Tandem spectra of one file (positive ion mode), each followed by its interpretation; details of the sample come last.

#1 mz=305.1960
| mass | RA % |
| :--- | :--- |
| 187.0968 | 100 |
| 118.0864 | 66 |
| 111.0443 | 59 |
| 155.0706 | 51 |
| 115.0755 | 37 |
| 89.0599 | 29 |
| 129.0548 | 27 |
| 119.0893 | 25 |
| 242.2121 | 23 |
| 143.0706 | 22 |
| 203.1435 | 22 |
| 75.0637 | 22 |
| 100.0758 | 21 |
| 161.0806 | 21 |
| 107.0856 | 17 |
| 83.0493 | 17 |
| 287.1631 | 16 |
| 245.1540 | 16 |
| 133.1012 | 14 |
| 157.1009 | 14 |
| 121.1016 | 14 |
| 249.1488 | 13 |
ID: By mass alone: 143.0706 C7H11O3+, 129.0548 C6H9O3+, 118.0864 C5H12NO2+, 115.0755 C6H11O2+, 100.0758 C5H10NO+, 89.0599 C4H9O2+, 83.0493 C5H7O+. Commonly read as 89.0599 (polyethylene glycol unit), though other structures fit. tR 561 s.

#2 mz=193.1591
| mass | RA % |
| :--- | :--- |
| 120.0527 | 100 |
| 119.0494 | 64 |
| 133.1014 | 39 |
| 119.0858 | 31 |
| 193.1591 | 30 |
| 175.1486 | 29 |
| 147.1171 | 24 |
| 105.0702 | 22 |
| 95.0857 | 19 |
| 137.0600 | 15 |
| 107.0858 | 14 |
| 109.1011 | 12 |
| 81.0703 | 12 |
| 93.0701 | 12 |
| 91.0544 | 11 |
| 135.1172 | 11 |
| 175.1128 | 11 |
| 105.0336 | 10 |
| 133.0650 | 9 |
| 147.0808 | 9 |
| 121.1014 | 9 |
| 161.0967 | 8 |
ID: By mass alone: 147.1171 C11H15+, 135.1172 C10H15+, 133.1014 C10H13+, 121.1014 C9H13+, 119.0858 C9H11+, 109.1011 C8H13+, 107.0858 C8H11+, 105.0702 C8H9+, 95.0857 C7H11+, 93.0701 C7H9+, 91.0544 C7H7+, 81.0703 C6H9+. tR 561 s.

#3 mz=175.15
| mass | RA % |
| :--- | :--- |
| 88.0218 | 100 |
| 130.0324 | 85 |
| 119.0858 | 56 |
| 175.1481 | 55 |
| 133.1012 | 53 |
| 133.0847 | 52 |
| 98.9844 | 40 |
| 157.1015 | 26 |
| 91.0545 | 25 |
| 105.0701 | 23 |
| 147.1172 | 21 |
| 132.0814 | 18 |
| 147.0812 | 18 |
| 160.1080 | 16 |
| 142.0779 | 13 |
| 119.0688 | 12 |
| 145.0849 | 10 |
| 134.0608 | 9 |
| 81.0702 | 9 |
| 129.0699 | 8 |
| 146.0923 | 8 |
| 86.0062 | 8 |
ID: By mass alone: 147.1172 C11H15+, 133.1012 C10H13+, 119.0858 C9H11+, 105.0701 C8H9+, 91.0545 C7H7+, 81.0702 C6H9+. Commonly read as 91.0545 (benzyl or tropylium), though other structures fit. tR 561 s.

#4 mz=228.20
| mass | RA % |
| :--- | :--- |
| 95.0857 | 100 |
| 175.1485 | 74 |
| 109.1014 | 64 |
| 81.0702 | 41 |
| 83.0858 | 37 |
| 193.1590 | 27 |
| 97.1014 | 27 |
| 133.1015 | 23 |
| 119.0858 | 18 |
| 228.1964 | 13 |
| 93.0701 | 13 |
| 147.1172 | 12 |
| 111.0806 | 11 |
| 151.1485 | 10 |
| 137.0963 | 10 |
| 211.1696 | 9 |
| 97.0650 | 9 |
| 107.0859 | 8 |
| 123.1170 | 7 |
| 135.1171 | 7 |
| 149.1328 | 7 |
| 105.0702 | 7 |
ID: Unknown. tR 562 s.

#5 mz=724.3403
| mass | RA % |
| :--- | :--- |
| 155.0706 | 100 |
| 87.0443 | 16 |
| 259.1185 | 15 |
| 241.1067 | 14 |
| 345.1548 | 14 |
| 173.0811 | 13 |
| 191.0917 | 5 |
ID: By mass alone: 173.0811 C8H13O4+, 155.0706 C8H11O3+, 87.0443 C4H7O2+. tR 562 s.

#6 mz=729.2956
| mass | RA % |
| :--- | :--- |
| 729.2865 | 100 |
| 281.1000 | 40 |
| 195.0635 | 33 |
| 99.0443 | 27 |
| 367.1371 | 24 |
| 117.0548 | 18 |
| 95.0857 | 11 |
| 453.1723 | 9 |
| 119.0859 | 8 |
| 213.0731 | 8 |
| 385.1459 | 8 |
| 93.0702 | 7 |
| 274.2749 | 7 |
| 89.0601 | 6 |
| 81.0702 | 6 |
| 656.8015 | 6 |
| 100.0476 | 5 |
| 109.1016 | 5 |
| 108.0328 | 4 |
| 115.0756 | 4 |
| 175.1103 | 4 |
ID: By mass alone: 119.0859 C9H11+, 117.0548 C5H9O3+, 115.0756 C6H11O2+, 109.1016 C8H13+, 99.0443 C5H7O2+, 95.0857 C7H11+, 93.0702 C7H9+, 89.0601 C4H9O2+, 81.0702 C6H9+. tR 563 s.

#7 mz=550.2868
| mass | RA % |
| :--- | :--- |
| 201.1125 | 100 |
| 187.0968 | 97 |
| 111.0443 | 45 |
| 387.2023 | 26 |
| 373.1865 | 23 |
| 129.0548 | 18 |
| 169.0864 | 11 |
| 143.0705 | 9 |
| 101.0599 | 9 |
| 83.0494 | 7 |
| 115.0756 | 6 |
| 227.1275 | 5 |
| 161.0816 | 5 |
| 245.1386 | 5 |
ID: By mass alone: 169.0864 C9H13O3+, 143.0705 C7H11O3+, 129.0548 C6H9O3+, 115.0756 C6H11O2+, 111.0443 C6H7O2+, 101.0599 C5H9O2+, 83.0494 C5H7O+. tR 563 s.

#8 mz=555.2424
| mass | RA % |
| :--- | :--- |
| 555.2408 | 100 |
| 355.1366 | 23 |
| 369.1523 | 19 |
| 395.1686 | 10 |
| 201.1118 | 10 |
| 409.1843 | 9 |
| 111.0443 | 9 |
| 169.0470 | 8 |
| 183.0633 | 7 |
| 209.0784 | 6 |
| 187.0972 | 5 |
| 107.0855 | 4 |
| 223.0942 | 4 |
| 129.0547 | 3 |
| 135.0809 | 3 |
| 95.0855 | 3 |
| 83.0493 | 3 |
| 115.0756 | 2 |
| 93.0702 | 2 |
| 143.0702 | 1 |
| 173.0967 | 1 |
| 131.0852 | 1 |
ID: By mass alone: 143.0702 C7H11O3+, 135.0809 C9H11O+, 129.0547 C6H9O3+, 115.0756 C6H11O2+, 111.0443 C6H7O2+, 107.0855 C8H11+, 95.0855 C7H11+, 93.0702 C7H9+, 83.0493 C5H7O+. tR 564 s.

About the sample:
Source given for the study: environmental samples
Acquired on: Q Exactive
Preparation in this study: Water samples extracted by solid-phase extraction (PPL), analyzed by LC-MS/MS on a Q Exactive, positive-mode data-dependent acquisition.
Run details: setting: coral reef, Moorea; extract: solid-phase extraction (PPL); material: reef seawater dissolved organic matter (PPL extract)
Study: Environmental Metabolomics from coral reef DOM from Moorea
